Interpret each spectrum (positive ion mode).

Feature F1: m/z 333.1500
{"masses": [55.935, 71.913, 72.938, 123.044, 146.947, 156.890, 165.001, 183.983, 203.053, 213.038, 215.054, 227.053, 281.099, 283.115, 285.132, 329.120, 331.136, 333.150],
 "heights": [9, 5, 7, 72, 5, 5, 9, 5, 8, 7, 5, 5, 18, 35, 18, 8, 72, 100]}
Small ions: 123.044 C7H7O2+. Formula: undetermined. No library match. Observed at 378 s.

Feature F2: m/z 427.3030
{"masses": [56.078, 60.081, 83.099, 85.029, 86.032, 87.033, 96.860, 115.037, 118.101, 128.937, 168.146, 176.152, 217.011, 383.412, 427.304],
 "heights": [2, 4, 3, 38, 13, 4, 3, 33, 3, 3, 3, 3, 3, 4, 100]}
Ion C22H44NaO6+, likely [M+Na]+ of C22H44O6; structure open. A better scan would help confirm this. Observed at 378 s.

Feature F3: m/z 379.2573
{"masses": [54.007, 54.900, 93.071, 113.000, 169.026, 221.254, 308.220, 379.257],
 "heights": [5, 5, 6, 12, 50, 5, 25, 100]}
Ion formula probably C19H36N2NaO4+. A better scan would help confirm this. Observed at 379 s.

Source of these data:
Organism or sample type: Mus musculus
Acquired on: Q Exactive
Study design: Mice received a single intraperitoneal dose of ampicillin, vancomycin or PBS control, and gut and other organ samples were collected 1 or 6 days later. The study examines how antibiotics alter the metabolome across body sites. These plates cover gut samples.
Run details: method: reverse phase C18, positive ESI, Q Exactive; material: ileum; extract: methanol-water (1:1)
Data set: ABX 3D Mouse Plates 1-16
Keywords: 3DMouse
